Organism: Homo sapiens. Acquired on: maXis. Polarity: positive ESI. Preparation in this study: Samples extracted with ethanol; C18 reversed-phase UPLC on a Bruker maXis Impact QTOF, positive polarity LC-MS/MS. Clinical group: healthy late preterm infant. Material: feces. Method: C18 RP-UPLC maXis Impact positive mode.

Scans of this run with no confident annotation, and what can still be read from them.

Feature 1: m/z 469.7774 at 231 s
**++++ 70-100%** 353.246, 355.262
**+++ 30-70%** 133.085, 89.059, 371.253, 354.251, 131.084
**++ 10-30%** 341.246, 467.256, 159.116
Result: Fragments with one fitting formula: 159.116 C12H15+, 89.059 C4H9O2+. Often a marker: 89.059 (polyethylene glycol unit); isomers are possible.

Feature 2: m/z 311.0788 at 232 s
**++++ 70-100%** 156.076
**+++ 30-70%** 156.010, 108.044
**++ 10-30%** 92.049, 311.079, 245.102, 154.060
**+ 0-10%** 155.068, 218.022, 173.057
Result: [M+H]+ of C12H14N4O4S, probably Sulfadimethoxine, COc1cc(NS(=O)(=O)c2ccc(N)cc2)nc(OC)n1. Class: Benzene and substituted derivatives. Confidence 0.79.
Fragment ions: 311.079 C12H15N4O4S+ (precursor); 245.102 C12H13N4O2+ (loss of H2O2S); 218.022 C6H8N3O4S+ (piece *S(=O)(=O)Nc1cc(OC)nc(OC)n1); 156.076 C6H10N3O2+ (piece *Nc1cc(OC)nc(OC)n1); 156.010 C6H6NO2S+ (piece *S(=O)(=O)c1ccc(N)cc1); 154.060 C6H8N3O2+ (piece *Nc1cc(OC)nc(OC)n1); 108.044 C6H6NO+; 92.049 C6H6N+ (piece *c1ccc(N)cc1)
Structure candidates for C12H14N4O4S [M+H]+, most likely first: Sulfadimethoxine, COc1cc(NS(=O)(=O)c2ccc(N)cc2)nc(OC)n1, p=0.79; sulphamoprine, COc1cc(OC)nc(NS(=O)(=O)c2ccc(N)cc2)n1, p=0.09; Sulfadoxine, COc1ncnc(NS(=O)(=O)c2ccc(N)cc2)c1OC, p=0.05; none of these, p=0.07

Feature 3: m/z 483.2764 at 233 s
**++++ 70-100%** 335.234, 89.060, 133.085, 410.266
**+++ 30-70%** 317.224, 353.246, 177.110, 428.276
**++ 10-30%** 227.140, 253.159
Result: Fragments with one fitting formula: 89.060 C4H9O2+. Often a marker: 89.060 (polyethylene glycol unit); isomers are possible.

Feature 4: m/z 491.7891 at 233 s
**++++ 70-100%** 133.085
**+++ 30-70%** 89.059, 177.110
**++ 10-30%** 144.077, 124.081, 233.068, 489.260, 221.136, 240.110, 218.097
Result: Fragments with one fitting formula: 89.059 C4H9O2+. Often a marker: 89.059 (polyethylene glycol unit); isomers are possible.

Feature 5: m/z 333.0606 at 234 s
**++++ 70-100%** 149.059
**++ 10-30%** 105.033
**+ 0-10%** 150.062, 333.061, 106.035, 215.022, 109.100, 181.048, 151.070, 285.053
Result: [M+Na]+ of C12H14N4O4S, probably Sulfadimethoxine, COc1cc(NS(=O)(=O)c2ccc(N)cc2)nc(OC)n1. Class: Benzene and substituted derivatives. Another ion of the same compound would help confirm this. Confidence 0.74.
Fragment ions: 333.061 C12H14N4NaO4S+ (precursor); 149.059 C9H9O2+; 105.033 C7H5O+

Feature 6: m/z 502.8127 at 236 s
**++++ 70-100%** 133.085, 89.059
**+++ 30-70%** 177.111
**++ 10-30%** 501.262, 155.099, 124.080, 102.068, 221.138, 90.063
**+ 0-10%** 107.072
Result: Fragments with one fitting formula: 89.059 C4H9O2+. Often a marker: 89.059 (polyethylene glycol unit); isomers are possible.

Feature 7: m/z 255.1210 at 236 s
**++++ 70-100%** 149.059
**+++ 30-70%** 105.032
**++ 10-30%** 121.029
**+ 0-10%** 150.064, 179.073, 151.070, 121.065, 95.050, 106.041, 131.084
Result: [M+H]+ of C13H18O5, probably 2-[2-(2-hydroxyethoxy)ethoxy]ethyl benzoate, O=C(OCCOCCOCCO)c1ccccc1. Class: Benzene and substituted derivatives. Confidence 0.79.
Fragment ions: 149.059 C9H9O2+ (piece *CCOC(=O)c1ccccc1); 105.032 C7H5O+ benzoyl
Structure candidates for C13H18O5 [M+H]+, most likely first: 2-[2-(2-hydroxyethoxy)ethoxy]ethyl benzoate, O=C(OCCOCCOCCO)c1ccccc1, p=0.79; none of these, p=0.21

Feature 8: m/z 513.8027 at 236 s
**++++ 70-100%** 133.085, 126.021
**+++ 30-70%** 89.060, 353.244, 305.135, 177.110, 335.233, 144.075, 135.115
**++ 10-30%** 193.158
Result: Fragments with one fitting formula: 144.075 C5H10N3O2+, 89.060 C4H9O2+. Often a marker: 89.060 (polyethylene glycol unit); isomers are possible.

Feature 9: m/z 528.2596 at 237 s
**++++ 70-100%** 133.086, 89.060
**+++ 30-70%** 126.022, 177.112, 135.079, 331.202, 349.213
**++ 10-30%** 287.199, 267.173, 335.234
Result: Likely formula C26H41NO8S ([M+H]+, ion C26H42NO8S+). This scan alone may not settle the call. Confidence 0.71.
Fragment ions: 349.213 C24H29O2+; 335.234 C24H31O+; 331.202 C24H27O+; 287.199 C19H27O2+; 267.173 C19H23O+; 177.112 C8H17O4+; 135.079 C9H11O+; 133.086 C6H13O3+; 126.022 C2H8NO3S+; 89.060 C4H9O2+

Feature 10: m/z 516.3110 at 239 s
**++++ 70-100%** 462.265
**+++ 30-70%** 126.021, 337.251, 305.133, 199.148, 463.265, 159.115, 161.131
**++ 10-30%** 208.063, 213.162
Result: Ion formula probably C26H46NO9+. This scan alone may not settle the call. Confidence 0.66.
Fragment ions: 462.265 C22H40NO9+ (loss of C4H6); 337.251 C24H33O+; 213.162 C16H21+; 199.148 C15H19+; 161.131 C12H17+; 159.115 C12H15+

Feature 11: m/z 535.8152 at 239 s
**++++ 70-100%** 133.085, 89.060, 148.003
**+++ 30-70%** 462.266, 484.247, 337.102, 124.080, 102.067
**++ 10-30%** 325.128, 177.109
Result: Fragments with one fitting formula: 89.060 C4H9O2+. Often a marker: 89.060 (polyethylene glycol unit); isomers are possible.

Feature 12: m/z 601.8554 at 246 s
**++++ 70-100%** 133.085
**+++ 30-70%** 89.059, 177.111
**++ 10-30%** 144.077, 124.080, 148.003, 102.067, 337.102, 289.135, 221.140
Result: Fragments with one fitting formula: 89.059 C4H9O2+. Often a marker: 89.059 (polyethylene glycol unit); isomers are possible.

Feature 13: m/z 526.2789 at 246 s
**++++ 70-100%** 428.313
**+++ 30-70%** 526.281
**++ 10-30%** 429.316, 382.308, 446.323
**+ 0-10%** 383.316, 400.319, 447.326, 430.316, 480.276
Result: Ion formula probably C27H44NO7S+. Confidence 0.53.
Fragment ions: 526.281 C27H44NO7S+ (precursor); 446.323 C27H44NO4+ (loss of SO3); 428.313 C27H42NO3+ (loss of H2O4S); 400.319 C26H42NO2+; 382.308 C26H40NO+

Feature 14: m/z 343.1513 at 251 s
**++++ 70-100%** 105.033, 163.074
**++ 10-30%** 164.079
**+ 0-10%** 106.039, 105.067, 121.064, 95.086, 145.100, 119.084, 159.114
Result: [M+H]+ of C20H22O5; best candidate, uncertain: Di(propylene glycol) dibenzoate, CC(COCC(C)OC(=O)c1ccccc1)OC(=O)c1ccccc1. Class: Benzene and substituted derivatives. Confidence 0.59.
Fragment ions: 163.074 C10H11O2+; 145.100 C11H13+; 121.064 C8H9O+; 119.084 C9H11+; 105.033 C7H5O+; 95.086 C7H11+
Structure candidates for C20H22O5 [M+H]+, most likely first: Di(propylene glycol) dibenzoate, CC(COCC(C)OC(=O)c1ccccc1)OC(=O)c1ccccc1, p=0.59; 2-(2-benzoyloxypropoxy)propyl benzoate, CC(COC(=O)c1ccccc1)OCC(C)OC(=O)c1ccccc1, p=0.11; 3-(3-benzoyloxypropoxy)propyl benzoate, O=C(OCCCOCCCOC(=O)c1ccccc1)c1ccccc1, p=0.10; 2-(1-benzoyloxypropan-2-yloxy)propyl benzoate, CC(COC(=O)c1ccccc1)OC(C)COC(=O)c1ccccc1, p=0.09; none of these, p=0.11

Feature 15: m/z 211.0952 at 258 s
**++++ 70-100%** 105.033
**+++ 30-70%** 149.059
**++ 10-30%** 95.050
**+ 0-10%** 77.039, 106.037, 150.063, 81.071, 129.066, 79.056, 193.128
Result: [M+H]+ of C11H14O4, probably 2-(2-Hydroxyethoxy)ethyl benzoate, O=C(OCCOCCO)c1ccccc1. Class: Benzene and substituted derivatives. Confidence 0.74.
Fragment ions: 149.059 C9H9O2+ (piece *CCOC(=O)c1ccccc1); 105.033 C7H5O+ benzoyl; 95.050 C6H7O+; 77.039 C6H5+ phenyl
Structure candidates for C11H14O4 [M+H]+, most likely first: 2-(2-Hydroxyethoxy)ethyl benzoate, O=C(OCCOCCO)c1ccccc1, p=0.74; none of these, p=0.26

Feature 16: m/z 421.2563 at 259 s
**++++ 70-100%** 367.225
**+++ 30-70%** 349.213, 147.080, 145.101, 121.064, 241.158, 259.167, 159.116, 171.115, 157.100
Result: Ion formula probably C24H37O6+. Confidence 0.50.
Fragment ions: 367.225 C24H31O3+ (loss of 3 H2O); 349.213 C24H29O2+ (loss of H8O4); 259.167 C17H23O2+; 241.158 C17H21O+; 171.115 C13H15+; 159.116 C12H15+; 157.100 C12H13+; 147.080 C10H11O+; 145.101 C11H13+; 121.064 C8H9O+

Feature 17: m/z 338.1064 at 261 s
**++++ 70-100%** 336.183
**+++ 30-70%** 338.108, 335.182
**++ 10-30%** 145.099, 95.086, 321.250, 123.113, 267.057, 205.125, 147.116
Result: Ion formula probably C18H18NaO5+. The selected precursor is its M+1 isotope peak.

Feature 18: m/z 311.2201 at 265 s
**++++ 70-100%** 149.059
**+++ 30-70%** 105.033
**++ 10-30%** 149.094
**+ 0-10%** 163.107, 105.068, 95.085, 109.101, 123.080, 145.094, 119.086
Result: Ion formula probably C18H31O4+. Confidence 0.72.
Fragment ions: 149.059 C9H9O2+; 123.080 C8H11O+; 119.086 C9H11+; 109.101 C8H13+; 105.033 C7H5O+; 95.085 C7H11+

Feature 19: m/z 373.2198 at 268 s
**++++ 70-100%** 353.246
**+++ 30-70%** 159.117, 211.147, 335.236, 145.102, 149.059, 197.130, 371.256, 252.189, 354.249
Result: Ion formula probably C19H33O7+. Another ion of the same compound would help confirm this. Confidence 0.50.
Fragment ions: 211.147 C16H19+; 159.117 C12H15+; 149.059 C9H9O2+; 145.102 C11H13+

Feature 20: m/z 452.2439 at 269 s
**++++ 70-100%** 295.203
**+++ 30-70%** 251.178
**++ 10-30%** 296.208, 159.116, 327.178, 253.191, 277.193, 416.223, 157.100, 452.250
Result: Likely formula C24H37NO5S ([M+H]+, ion C24H38NO5S+). Class: Steroids and steroid derivatives. Confidence 0.73.
Fragment ions: 416.223 C24H34NO3S+ (loss of 2 H2O); 327.178 C21H27OS+; 295.203 C21H27O+; 277.193 C21H25+; 251.178 C19H23+; 159.116 C12H15+; 157.100 C12H13+

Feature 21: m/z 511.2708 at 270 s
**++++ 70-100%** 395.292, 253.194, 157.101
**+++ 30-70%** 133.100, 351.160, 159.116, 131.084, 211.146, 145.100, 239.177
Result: Likely formula C27H42O7S ([M+H]+, ion C27H43O7S+). Class: Steroids and steroid derivatives. Confidence 0.75.
Fragment ions: 351.160 C19H27O4S+; 253.194 C19H25+; 239.177 C18H23+; 211.146 C16H19+; 159.116 C12H15+; 157.101 C12H13+; 145.100 C11H13+; 133.100 C10H13+; 131.084 C10H11+

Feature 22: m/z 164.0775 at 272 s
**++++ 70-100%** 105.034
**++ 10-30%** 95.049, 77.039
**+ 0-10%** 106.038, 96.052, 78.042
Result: Composition C10H11O2+; not identified further. The selected precursor is its M+1 isotope peak.

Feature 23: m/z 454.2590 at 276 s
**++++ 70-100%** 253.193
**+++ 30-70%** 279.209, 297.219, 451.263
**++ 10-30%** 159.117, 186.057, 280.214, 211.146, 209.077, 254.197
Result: Likely formula C24H39NO5S ([M+H]+, ion C24H40NO5S+). Class: Steroids and steroid derivatives. Confidence 0.71.
Fragment ions: 297.219 C21H29O+; 279.209 C21H27+; 253.193 C19H25+; 211.146 C16H19+; 186.057 C8H12NO2S+; 159.117 C12H15+

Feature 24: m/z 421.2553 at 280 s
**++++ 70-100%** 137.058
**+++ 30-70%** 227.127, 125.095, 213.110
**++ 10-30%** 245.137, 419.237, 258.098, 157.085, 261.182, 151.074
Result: Candidate ion formulas, none certain: C24H37O6+ (79% of fragment height). Top candidate: [M+H]+ of C24H36O6. If C24H37O6+: assigned ions: 261.182 C17H25O2+, 245.137 C12H21O5+, 227.127 C12H19O4+, 213.110 C11H17O4+, 157.085 C8H13O3+, 151.074 C9H11O2+, 137.058 C8H9O2+, 125.095 C8H13O+.

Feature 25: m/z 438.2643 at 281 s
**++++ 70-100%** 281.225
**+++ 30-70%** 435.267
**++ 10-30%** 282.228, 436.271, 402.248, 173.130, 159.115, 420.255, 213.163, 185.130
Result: Likely formula C24H39NO4S ([M+H]+, ion C24H40NO4S+). Class: Steroids and steroid derivatives. Confidence 0.84.
Fragment ions: 420.255 C24H38NO3S+ (loss of H2O); 281.225 C21H29+; 213.163 C16H21+; 185.130 C14H17+; 159.115 C12H15+

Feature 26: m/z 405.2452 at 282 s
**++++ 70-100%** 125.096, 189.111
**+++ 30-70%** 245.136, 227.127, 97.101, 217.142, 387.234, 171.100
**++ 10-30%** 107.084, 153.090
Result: Ion formula probably C20H37O8+.
Fragment ions: 387.234 C20H35O7+ (loss of H2O); 245.136 C12H21O5+; 227.127 C12H19O4+; 217.142 C11H21O4+; 189.111 C9H17O4+; 171.100 C9H15O3+; 153.090 C9H13O2+; 125.096 C8H13O+; 107.084 C8H11+; 97.101 C7H13+

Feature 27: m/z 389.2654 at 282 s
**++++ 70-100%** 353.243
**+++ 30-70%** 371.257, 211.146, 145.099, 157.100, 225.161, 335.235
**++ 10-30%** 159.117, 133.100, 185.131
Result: Likely CC(CCC(=O)O)C1CCC2C3C(O)C(O)C4CC(O)CCC4(C)C3CC(O)C12C or a close isomer (C24H40O6, [M+H-2H2O]+). Class: Steroids and steroid derivatives. Confidence 0.81.
Fragment ions: 371.257 C24H35O3+ (loss of H2O); 353.243 C24H33O2+ (loss of 2 H2O); 335.235 C24H31O+ (loss of 3 H2O); 225.161 C17H21+; 211.146 C16H19+; 185.131 C14H17+; 159.117 C12H15+; 157.100 C12H13+; 145.099 C11H13+; 133.100 C10H13+
Structure candidates, most likely first: 3beta,7alpha,12alpha-Trihydroxychol-5-en-24-oic Acid, CC(CCC(=O)O)C1CCC2C3C(O)C=C4CC(O)CCC4(C)C3CC(O)C12C as [M+H-H2O]+, p=0.11; CC(CCC(=O)O)C1CCC2C3C(O)C(O)C4CC(O)CCC4(C)C3CC(O)C12C as [M+H-2H2O]+, p=0.05; CC(CCC(=O)O)C1CCC2C3C(=O)C(O)C4CC(O)CCC4(C)C3CCC12C as [M+H-H2O]+, p=0.04; none of these, p=0.80

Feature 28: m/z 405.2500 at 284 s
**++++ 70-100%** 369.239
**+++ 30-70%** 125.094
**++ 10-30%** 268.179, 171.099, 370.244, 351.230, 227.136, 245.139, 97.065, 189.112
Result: Fragments with one fitting formula: 97.065 C6H9O+.

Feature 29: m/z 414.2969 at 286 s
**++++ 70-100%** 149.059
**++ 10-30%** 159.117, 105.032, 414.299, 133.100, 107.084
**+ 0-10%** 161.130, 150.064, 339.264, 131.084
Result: Likely Glycoursodeoxycholic acid, CC(CCC(=O)NCC(=O)O)C1CCC2C3C(O)CC4CC(O)CCC4(C)C3CCC12C or a close isomer (C26H43NO5, [M+H-2H2O]+). Class: Steroids and steroid derivatives. This scan alone may not settle the call. Confidence 0.73.
Fragment ions: 414.299 C26H40NO3+ (precursor); 339.264 C24H35O+ (loss of C2H5NO2); 159.117 C12H15+; 149.059 C9H9O2+; 133.100 C10H13+; 131.084 C10H11+; 105.032 C7H5O+

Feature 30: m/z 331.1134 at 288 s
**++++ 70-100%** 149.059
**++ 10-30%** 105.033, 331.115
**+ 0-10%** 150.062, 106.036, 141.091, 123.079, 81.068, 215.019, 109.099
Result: Likely formula C16H20O6 ([M+Na]+, ion C16H20NaO6+). Confidence 0.83.
Fragment ions: 331.115 C16H20NaO6+ (precursor); 149.059 C9H9O2+; 105.033 C7H5O+
Structure candidates for C16H20O6 [M+Na]+, most likely first: 2-[2-(2-prop-2-enoyloxyethoxy)ethoxy]ethyl benzoate, C=CC(=O)OCCOCCOCCOC(=O)c1ccccc1, p=0.09; CCOC(=O)CC1(C2(c3ccccc3)OCCO2)OCCO1, p=0.08; none of these, p=0.83
